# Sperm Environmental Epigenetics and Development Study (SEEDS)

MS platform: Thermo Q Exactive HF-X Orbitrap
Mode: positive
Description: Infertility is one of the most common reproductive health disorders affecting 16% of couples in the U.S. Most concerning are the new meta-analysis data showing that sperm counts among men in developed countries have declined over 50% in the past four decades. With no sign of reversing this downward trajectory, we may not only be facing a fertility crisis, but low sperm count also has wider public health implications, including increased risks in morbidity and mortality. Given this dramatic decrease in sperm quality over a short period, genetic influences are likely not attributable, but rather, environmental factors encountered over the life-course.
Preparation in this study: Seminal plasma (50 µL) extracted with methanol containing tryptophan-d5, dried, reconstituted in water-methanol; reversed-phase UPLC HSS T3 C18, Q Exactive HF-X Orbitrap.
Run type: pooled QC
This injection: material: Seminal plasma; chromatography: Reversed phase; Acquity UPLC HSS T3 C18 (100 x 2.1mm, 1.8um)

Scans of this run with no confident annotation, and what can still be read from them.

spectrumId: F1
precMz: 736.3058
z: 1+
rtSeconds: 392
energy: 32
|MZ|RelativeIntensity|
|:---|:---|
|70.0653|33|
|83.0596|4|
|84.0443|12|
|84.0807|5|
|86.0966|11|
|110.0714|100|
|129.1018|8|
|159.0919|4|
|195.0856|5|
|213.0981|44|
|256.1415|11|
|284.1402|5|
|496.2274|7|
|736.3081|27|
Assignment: Fragments with one fitting formula: 110.0714 C5H8N3+, 86.0966 C5H12N+, 84.0807 C5H10N+, 84.0443 C4H6NO+, 70.0653 C4H8N+. Commonly read as 110.0714 (histidine immonium), 70.0653 (proline immonium), though other structures fit. The spectrum may be mixed.

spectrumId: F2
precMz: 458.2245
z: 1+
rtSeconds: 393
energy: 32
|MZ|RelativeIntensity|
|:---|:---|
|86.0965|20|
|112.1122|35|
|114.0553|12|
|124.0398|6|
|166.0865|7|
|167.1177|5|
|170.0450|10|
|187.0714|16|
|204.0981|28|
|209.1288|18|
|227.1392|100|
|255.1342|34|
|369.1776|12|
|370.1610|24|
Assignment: Likely formula C19H31N5O8 ([M+H]+, ion C19H32N5O8+). Confidence 0.81.
Peaks:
370.1610 = C16H24N3O7+ (C3H8N2O lost)
369.1776 = C16H25N4O6+ (C3H7NO2 lost)
255.1342 = C12H19N2O4+
227.1392 = C11H19N2O3+
209.1288 = C11H17N2O2+
204.0981 = C7H14N3O4+
187.0714 = C7H11N2O4+
170.0450 = C7H8NO4+
167.1177 = C9H15N2O+
166.0865 = C9H12NO2+
124.0398 = C6H6NO2+
114.0553 = C5H8NO2+
112.1122 = C7H14N+
86.0965 = C5H12N+

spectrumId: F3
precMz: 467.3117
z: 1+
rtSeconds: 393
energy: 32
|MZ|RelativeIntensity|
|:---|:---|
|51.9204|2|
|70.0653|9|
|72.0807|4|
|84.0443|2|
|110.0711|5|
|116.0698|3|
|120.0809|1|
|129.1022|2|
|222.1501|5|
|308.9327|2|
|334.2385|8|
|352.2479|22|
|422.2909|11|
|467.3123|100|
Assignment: Precursor loses CH3NO to 422.2909. Fragments with one fitting formula: 129.1022 C6H13N2O+, 120.0809 C8H10N+, 110.0711 C5H8N3+, 84.0443 C4H6NO+, 72.0807 C4H10N+, 70.0653 C4H8N+. Commonly read as 110.0711 (histidine immonium), 70.0653 (proline immonium), though other structures fit.

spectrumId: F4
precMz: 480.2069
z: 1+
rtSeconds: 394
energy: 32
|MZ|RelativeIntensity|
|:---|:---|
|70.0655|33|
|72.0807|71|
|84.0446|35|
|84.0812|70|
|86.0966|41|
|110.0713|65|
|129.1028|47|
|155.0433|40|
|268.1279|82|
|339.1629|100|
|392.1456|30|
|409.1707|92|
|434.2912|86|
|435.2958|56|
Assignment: Likely formula C19H31N5O8 ([M+Na]+, ion C19H31N5NaO8+). Another ion of the same compound would help confirm this. Confidence 0.75. The spectrum may be mixed.
Peaks:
392.1456 = C18H22N3O7+ (CH9N2NaO lost)
339.1629 = C13H24N4NaO5+
268.1279 = C10H19N3NaO4+
155.0433 = C4H8N2NaO3+
129.1028 = C6H13N2O+
110.0713 = C5H8N3+
86.0966 = C5H12N+
84.0812 = C5H10N+
84.0446 = C4H6NO+
72.0807 = C4H10N+
70.0655 = C4H8N+

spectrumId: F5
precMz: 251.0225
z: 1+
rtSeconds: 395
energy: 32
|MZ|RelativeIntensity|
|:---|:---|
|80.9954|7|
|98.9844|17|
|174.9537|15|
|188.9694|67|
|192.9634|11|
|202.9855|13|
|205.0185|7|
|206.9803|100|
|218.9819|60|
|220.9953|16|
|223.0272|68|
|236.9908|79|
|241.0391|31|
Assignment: Reads as metal adduct ion. A better scan would help confirm this. Confidence 0.83. The spectrum may be mixed.

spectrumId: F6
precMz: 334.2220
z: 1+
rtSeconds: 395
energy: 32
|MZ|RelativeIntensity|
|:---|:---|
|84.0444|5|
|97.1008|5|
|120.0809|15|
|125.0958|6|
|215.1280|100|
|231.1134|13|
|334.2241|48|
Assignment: Ranked ion formulas (unconfirmed): C16H32NO6+ 0.85. Under C16H32NO6+: fragments: 215.1280 C11H19O4+, 125.0958 C8H13O+, 120.0809 C8H10N+, 97.1008 C7H13+, 84.0444 C4H6NO+.

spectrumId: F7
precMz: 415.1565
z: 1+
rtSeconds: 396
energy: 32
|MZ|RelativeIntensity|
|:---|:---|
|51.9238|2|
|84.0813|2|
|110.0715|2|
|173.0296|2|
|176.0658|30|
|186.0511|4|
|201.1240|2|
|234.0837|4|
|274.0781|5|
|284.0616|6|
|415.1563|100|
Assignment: Fragments with one fitting formula: 110.0715 C5H8N3+, 84.0813 C5H10N+.

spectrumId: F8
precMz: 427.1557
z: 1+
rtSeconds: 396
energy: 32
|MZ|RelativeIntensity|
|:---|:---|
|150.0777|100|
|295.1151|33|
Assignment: [M+H]+ of C16H22N6O8; best candidate, uncertain: CC(O)C(NC(=O)N(C)c1ncnc2c1ncn2C1OC(CO)C(O)C1O)C(=O)O. Class: Purine nucleosides. Confidence 0.68.
Peaks:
295.1151 = C11H15N6O4+
150.0777 = C6H8N5+
Possible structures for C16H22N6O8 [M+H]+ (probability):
CC(O)C(NC(=O)N(C)c1ncnc2c1ncn2C1OC(CO)C(O)C1O)C(=O)O (68%)
CN(C(=O)NC1OCC(O)C1O)c1ncnc2c1ncn2C1OC(CO)C(O)C1O (4%)
CC(O)C(NC(=O)N(C)c1ncnc2c1ncn2C1(CO)OCC(O)C1O)C(=O)O (3%)
not listed (25%)

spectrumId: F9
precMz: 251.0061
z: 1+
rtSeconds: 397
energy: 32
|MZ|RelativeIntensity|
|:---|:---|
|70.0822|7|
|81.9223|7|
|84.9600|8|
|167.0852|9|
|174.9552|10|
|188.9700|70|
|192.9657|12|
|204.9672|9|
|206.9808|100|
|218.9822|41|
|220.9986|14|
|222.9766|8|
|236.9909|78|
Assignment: Reads as inorganic or metal-containing ion. Confidence 0.80.

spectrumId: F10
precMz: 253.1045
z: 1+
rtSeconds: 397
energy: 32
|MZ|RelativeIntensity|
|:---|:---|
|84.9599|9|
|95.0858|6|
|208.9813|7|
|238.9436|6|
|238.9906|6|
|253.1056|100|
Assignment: Reads as inorganic or metal-containing ion. Confidence 0.80.

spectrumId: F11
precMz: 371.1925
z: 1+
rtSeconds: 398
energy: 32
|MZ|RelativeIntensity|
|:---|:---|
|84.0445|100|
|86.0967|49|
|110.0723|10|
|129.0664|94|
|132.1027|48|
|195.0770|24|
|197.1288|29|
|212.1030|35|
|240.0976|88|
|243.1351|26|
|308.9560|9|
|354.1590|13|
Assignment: Likely formula C16H26N4O6 ([M+H]+, ion C16H27N4O6+). Confidence 0.82.
Peaks:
243.1351 = C11H19N2O4+
240.0976 = C10H14N3O4+
212.1030 = C9H14N3O3+
197.1288 = C10H17N2O2+
195.0770 = C9H11N2O3+
132.1027 = C6H14NO2+
129.0664 = C5H9N2O2+
86.0967 = C5H12N+
84.0445 = C4H6NO+
Possible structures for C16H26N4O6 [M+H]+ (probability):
CC(C)CC(NC(=O)C(CCC(N)=O)NC(=O)C1CCC(=O)N1)C(=O)O (in silico) (9%)
CCC(C)C(NC(=O)C(CCC(N)=O)NC(=O)C1CCC(=O)N1)C(=O)O (in silico) (3%)
not listed (88%)

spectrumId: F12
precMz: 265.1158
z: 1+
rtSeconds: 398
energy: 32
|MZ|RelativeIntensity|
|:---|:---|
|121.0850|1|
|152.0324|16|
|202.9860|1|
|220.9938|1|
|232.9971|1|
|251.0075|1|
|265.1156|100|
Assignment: Likely formula C11H18N2O4 ([M+Na]+, ion C11H18N2NaO4+). Confidence 0.89.
Peaks:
265.1156 = precursor
152.0324 = C5H7NNaO3+
Possible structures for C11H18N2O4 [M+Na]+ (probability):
PyroglutamylIsoleucine, CCC(C)C(NC(=O)C1CCC(=O)N1)C(=O)O (7%)
Pyroglutamylleucine, CC(C)CC(NC(=O)C1CCC(=O)N1)C(=O)O (7%)
not listed (86%)

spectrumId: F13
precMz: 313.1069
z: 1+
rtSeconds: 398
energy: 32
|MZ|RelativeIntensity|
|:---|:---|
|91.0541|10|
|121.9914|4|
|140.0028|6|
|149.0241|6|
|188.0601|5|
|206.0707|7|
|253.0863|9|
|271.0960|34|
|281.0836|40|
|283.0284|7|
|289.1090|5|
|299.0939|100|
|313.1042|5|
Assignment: Ion formula probably C18H17O5+.

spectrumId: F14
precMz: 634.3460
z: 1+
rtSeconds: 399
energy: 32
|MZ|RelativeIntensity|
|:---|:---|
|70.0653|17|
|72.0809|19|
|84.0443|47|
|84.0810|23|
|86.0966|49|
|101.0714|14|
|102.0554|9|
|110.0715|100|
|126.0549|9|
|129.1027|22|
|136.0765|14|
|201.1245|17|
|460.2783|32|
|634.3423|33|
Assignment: Fragments with one fitting formula: 129.1027 C6H13N2O+, 126.0549 C6H8NO2+, 110.0715 C5H8N3+, 102.0554 C4H8NO2+, 101.0714 C4H9N2O+, 86.0966 C5H12N+, 84.0810 C5H10N+, 84.0443 C4H6NO+, 72.0809 C4H10N+, 70.0653 C4H8N+. Commonly read as 110.0715 (histidine immonium), 86.0966 (leucine or isoleucine immonium), 84.0810 (lysine or pipecolate immonium), though other structures fit. The spectrum may be mixed.

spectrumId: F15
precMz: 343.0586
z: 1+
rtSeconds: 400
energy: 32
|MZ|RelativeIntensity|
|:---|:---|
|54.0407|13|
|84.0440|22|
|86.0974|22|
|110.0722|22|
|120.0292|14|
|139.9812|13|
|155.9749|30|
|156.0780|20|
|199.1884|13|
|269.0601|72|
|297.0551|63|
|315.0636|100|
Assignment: Ranked ion formulas (unconfirmed): C13H15N2O7S+ 0.22. Precursor loses CO to 315.0636. Fragments with one fitting formula: 84.0440 C4H6NO+. Commonly read as 84.0440 (glutamate or glutamine fragment), though other structures fit.

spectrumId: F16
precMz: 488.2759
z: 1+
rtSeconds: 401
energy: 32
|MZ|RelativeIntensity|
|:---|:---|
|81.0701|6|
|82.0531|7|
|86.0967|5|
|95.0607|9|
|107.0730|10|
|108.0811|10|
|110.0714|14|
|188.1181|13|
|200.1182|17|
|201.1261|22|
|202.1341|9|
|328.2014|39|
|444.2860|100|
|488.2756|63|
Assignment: Ion formula probably C26H38N3O6+. Another ion of the same compound would help confirm this. Confidence 0.86.
Peaks:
488.2756 = precursor
444.2860 = C25H38N3O4+ (CO2 lost)
328.2014 = C19H26N3O2+
202.1341 = C12H16N3+
201.1261 = C12H15N3+•
200.1182 = C12H14N3+
188.1181 = C11H14N3+
110.0714 = C5H8N3+
108.0811 = C7H10N+
107.0730 = C7H9N+•
95.0607 = C5H7N2+
86.0967 = C5H12N+
81.0701 = C6H9+

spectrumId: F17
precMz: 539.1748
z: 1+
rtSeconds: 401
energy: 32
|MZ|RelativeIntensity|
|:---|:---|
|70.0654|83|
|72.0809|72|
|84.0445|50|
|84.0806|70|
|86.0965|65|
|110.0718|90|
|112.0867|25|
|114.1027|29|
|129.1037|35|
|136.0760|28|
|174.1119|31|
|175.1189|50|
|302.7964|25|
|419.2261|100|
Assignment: Fragments with one fitting formula: 136.0760 C8H10NO+, 114.1027 C5H12N3+, 112.0867 C5H10N3+, 86.0965 C5H12N+, 84.0806 C5H10N+, 84.0445 C4H6NO+, 72.0809 C4H10N+, 70.0654 C4H8N+. Commonly read as 136.0760 (tyrosine immonium), 86.0965 (leucine or isoleucine immonium), 84.0806 (lysine or pipecolate immonium), though other structures fit.

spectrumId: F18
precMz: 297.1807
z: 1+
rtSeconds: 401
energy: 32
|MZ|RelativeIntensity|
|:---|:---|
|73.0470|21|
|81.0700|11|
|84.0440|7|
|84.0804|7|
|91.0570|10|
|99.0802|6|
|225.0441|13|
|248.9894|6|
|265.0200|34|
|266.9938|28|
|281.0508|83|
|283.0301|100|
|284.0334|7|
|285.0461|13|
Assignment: Likely magnesium adduct ion: MgC17H25N2O+. Confidence 0.96. The spectrum may be mixed.

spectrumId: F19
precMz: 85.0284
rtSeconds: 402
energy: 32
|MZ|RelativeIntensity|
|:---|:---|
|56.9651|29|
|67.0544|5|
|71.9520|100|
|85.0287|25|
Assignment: Ion formula C4H5O2+; adduct and structure open. Another ion of the same compound would help confirm this. The spectrum may be mixed.

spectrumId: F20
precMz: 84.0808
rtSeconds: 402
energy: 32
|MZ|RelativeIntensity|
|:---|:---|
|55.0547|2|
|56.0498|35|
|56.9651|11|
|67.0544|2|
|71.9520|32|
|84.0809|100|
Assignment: Ion formula C5H10N+; adduct and structure open. A better scan would help confirm this. The spectrum may be mixed.

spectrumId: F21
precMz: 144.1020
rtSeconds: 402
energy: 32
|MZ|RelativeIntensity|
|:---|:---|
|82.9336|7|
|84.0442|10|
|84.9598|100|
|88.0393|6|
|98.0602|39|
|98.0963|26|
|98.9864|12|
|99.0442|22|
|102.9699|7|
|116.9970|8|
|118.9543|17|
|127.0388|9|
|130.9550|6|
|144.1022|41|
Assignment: Ion formula C7H14NO2+; adduct and structure open.

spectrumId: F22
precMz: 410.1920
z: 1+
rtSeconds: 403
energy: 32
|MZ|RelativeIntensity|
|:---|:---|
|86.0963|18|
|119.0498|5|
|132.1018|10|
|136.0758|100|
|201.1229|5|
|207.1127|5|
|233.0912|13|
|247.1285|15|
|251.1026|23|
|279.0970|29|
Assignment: Tentatively Tyr-Ile-Asp, CCC(C)C(NC(=O)C(N)Cc1ccc(O)cc1)C(=O)NC(CC(=O)O)C(=O)O or a related isomer (C19H27N3O7, [M+H]+). Confidence 0.52.
Peaks:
279.0970 = C13H15N2O5+
251.1026 = C12H15N2O4+
247.1285 = C10H19N2O5+
207.1127 = C11H15N2O2+
201.1229 = C9H17N2O3+
136.0758 = C8H10NO+
132.1018 = C6H14NO2+
119.0498 = C8H7O+
86.0963 = C5H12N+

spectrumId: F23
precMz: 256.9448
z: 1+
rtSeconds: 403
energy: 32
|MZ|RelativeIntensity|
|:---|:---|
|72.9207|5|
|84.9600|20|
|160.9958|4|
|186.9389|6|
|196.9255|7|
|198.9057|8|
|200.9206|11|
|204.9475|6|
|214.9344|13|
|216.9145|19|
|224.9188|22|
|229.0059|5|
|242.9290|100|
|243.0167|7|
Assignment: Reads as inorganic or metal-containing ion. Confidence 0.80.

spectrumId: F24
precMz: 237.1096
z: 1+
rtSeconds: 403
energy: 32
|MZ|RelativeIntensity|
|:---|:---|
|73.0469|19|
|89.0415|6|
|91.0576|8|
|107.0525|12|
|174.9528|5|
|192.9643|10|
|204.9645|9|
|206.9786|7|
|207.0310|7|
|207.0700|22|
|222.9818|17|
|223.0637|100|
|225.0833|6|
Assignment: Reads as siloxane background ion. Confidence 0.95. The spectrum may be mixed.

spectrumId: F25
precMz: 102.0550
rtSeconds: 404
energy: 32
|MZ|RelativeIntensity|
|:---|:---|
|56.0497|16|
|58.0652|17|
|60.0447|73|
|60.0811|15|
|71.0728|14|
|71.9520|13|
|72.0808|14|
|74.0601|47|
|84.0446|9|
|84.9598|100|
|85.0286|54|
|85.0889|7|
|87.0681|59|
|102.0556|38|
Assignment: Ion formula C4H8NO2+; adduct and structure open. The spectrum may be mixed.

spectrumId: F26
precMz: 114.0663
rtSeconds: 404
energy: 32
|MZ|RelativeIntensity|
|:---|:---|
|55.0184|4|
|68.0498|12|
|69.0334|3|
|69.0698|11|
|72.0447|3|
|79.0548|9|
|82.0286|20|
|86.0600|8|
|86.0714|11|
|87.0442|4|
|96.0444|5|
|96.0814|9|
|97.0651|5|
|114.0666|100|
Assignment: Ion formula C4H8N3O+; adduct and structure open. The spectrum may be mixed.

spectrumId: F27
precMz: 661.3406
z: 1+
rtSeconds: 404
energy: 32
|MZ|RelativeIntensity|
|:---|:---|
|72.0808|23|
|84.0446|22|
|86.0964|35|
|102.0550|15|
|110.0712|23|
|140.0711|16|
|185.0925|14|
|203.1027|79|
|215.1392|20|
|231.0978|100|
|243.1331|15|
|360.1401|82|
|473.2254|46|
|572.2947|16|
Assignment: Tentatively CCC(C)C(NC(=O)C(CCC(=O)O)NC(=O)C(CCC(=O)O)NC(=O)C(NC(=O)C(N)C(C)C)C(C)O)C(=O)NC(C)C(=O)O or a related isomer (C28H48N6O12, [M+H]+). Class: Carboxylic acids and derivatives. Confidence 0.51.
Peaks:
473.2254 = C20H33N4O9+
360.1401 = C14H22N3O8+
231.0978 = C9H15N2O5+
215.1392 = C10H19N2O3+
203.1027 = C8H15N2O4+
185.0925 = C8H13N2O3+
140.0711 = C7H10NO2+
110.0712 = C5H8N3+
102.0550 = C4H8NO2+
86.0964 = C5H12N+
84.0446 = C4H6NO+
72.0808 = C4H10N+
Possible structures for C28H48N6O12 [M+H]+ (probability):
CC(C)CC(NC(=O)C(CCC(=O)O)NC(=O)C(CCC(=O)O)NC(=O)C(N)C(C)O)C(=O)NC(C(=O)NC(C)C(=O)O)C(C)C (in silico) (4%)
CCC(C)C(NC(=O)C(CCC(=O)O)NC(=O)C(CCC(=O)O)NC(=O)C(NC(=O)C(N)C(C)C)C(C)O)C(=O)NC(C)C(=O)O (4%)
CCC(C)C(NC(=O)C(CCC(=O)O)NC(=O)C(CCC(=O)O)NC(=O)C(N)C(C)O)C(=O)NC(C(=O)NC(C)C(=O)O)C(C)C (in silico) (3%)
not listed (89%)

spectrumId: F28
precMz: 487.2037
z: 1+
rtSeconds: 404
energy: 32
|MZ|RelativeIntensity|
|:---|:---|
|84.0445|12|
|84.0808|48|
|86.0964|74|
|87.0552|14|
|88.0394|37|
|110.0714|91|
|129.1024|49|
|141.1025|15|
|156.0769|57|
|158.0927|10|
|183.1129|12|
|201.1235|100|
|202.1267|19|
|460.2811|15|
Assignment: Likely formula C20H30N4O10 ([M+H]+, ion C20H31N4O10+). A better scan would help confirm this. Confidence 0.71. The spectrum may be mixed.
Peaks:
201.1235 = C9H17N2O3+
183.1129 = C9H15N2O2+
158.0927 = C6H12N3O2+
156.0769 = C6H10N3O2+
141.1025 = C7H13N2O+
129.1024 = C6H13N2O+
110.0714 = C5H8N3+
88.0394 = C3H6NO2+
87.0552 = C3H7N2O+
86.0964 = C5H12N+
84.0808 = C5H10N+
84.0445 = C4H6NO+

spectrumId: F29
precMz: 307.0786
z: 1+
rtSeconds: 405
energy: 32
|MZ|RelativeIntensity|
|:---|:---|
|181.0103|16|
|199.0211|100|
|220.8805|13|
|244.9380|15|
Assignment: Tentatively P-cresol glucuronide, Cc1ccc(OC2OC(C(=O)O)C(O)C(O)C2O)cc1 or a related isomer (C13H16O7, [M+Na]+). Class: Organooxygen compounds. Confidence 0.68.
Peaks:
199.0211 = C6H8NaO6+
181.0103 = C6H6NaO5+
Possible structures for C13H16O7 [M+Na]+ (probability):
P-cresol glucuronide, Cc1ccc(OC2OC(C(=O)O)C(O)C(O)C2O)cc1 (68%)
not listed (32%)
